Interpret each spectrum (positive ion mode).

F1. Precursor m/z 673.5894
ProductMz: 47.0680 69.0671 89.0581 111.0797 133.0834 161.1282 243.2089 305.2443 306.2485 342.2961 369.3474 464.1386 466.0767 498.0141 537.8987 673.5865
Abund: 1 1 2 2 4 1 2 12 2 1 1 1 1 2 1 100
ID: Tentatively the lipid CE 18:1 (C45H78O2, [M+Na]+).
Annotated peaks: 111.0797: C7H11O+; 305.2443: C18H34NaO2+; 673.5865: precursor

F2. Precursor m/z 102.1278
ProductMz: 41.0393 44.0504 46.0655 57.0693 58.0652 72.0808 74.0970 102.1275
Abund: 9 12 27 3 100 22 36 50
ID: [M+H]+ of C6H15N, probably Triethylamine, CCN(CC)CC.
Structure candidates for C6H15N [M+H]+, most likely first: 0.80 Triethylamine, CCN(CC)CC; 0.20 something else
Annotated peaks: 41.0393: C3H5+ (loss of C3H11N); 46.0655: C2H8N+ (loss of C4H8); 58.0652: C3H8N+ (loss of C3H8); 72.0808: C4H10N+ (loss of C2H6); 74.0970: C4H12N+ (loss of C2H4); 102.1275: precursor

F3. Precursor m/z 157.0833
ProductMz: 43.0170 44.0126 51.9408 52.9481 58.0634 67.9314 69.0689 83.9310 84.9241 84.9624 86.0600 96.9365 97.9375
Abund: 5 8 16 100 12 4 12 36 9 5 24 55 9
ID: Likely inorganic or metal-containing ion.

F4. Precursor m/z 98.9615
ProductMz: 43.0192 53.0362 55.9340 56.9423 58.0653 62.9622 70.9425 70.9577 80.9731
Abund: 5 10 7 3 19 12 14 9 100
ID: Likely inorganic or metal-containing ion.

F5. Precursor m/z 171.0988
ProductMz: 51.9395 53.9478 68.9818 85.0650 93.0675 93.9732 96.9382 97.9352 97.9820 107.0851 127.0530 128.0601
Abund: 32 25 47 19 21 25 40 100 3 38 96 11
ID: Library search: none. Formula: undetermined.

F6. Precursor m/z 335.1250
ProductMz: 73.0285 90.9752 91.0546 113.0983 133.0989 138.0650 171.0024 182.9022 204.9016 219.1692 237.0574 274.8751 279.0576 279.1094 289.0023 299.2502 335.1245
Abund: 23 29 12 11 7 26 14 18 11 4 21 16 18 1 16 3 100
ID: Tentative composition C19H20NaO4+.

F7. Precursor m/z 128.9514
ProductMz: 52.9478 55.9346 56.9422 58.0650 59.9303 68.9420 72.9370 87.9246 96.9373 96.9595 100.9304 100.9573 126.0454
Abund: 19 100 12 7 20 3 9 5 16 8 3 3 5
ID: Likely inorganic or metal-containing ion.

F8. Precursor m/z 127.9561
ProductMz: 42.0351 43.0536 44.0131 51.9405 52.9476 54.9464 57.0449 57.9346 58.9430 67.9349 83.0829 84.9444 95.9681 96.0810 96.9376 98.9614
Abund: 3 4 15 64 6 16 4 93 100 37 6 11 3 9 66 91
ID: Likely inorganic or metal-containing ion.

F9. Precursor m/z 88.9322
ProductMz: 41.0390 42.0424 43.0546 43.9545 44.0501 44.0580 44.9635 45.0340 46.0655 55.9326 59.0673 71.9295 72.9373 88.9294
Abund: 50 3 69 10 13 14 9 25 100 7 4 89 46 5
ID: Probably not a sample metabolite as such: iron adduct ion, FeHO2+.

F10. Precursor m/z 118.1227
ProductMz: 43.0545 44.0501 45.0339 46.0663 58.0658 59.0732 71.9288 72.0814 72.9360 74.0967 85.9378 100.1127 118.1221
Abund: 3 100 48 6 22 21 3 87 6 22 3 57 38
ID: [M+H]+ of C6H15NO, probably N,N-Diethylethanolamine, CCN(CC)CCO.
Structure candidates for C6H15NO [M+H]+, most likely first: 0.78 N,N-Diethylethanolamine, CCN(CC)CCO; 0.22 something else
Annotated peaks: 44.0501: C2H6N+ (loss of C4H10O); 45.0339: C2H5O+ (loss of C4H11N); 58.0658: C3H8N+ (loss of C3H8O); 72.0814: C4H10N+ (loss of C2H6O); 74.0967: C4H12N+ (loss of C2H4O); 100.1127: C6H14N+ (loss of H2O); 118.1221: precursor

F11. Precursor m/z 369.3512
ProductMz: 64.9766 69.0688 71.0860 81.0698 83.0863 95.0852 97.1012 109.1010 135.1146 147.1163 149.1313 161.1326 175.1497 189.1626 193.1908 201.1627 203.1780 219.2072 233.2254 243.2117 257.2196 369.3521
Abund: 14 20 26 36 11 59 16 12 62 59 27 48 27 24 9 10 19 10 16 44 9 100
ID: The ion is C27H45+. Class: Steroids and steroid derivatives.
Annotated peaks: 69.0688: C5H9+; 71.0860: C5H11+; 81.0698: C6H9+; 83.0863: C6H11+; 95.0852: C7H11+; 97.1012: C7H13+; 109.1010: C8H13+; 147.1163: C11H15+; 149.1313: C11H17+; 161.1326: C12H17+; 189.1626: C14H21+; 201.1627: C15H21+; 203.1780: C15H23+; 233.2254: C17H29+; 369.3521: precursor

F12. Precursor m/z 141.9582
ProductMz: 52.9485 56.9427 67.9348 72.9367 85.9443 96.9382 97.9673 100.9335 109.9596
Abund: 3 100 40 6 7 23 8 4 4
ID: Likely inorganic or metal-containing ion.

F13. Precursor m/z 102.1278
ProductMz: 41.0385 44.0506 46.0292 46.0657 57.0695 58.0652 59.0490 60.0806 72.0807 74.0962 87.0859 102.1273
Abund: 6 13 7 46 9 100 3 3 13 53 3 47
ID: [M+H]+ of C6H15N, probably Triethylamine, CCN(CC)CC.
Structure candidates for C6H15N [M+H]+, most likely first: 0.80 Triethylamine, CCN(CC)CC; 0.20 something else
Annotated peaks: 41.0385: C3H5+ (loss of C3H11N); 46.0657: C2H8N+ (loss of C4H8); 57.0695: C4H9+ (loss of C2H7N); 58.0652: C3H8N+ (loss of C3H8); 72.0807: C4H10N+ (loss of C2H6); 74.0962: C4H12N+ (loss of C2H4); 102.1273: precursor

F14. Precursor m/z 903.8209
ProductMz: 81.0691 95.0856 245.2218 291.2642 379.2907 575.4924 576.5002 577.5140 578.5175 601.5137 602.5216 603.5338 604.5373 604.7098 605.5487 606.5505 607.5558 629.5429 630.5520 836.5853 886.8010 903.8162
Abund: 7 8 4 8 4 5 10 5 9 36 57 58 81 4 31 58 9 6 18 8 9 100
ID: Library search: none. Formula: undetermined. By mass alone: 95.0856 C7H11+, 81.0691 C6H9+.

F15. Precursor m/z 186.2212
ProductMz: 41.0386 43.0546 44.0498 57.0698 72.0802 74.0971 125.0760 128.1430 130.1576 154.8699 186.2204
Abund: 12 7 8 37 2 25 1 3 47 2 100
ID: The ion is C12H28N+.
Annotated peaks: 41.0386: C3H5+; 43.0546: C3H7+; 44.0498: C2H6N+; 57.0698: C4H9+; 72.0802: C4H10N+; 74.0971: C4H12N+; 128.1430: C8H18N+ (loss of C4H10); 186.2204: precursor

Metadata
Organism: Homo sapiens
Mass spectrometer: 6545 Q-TOF LC/MS
Study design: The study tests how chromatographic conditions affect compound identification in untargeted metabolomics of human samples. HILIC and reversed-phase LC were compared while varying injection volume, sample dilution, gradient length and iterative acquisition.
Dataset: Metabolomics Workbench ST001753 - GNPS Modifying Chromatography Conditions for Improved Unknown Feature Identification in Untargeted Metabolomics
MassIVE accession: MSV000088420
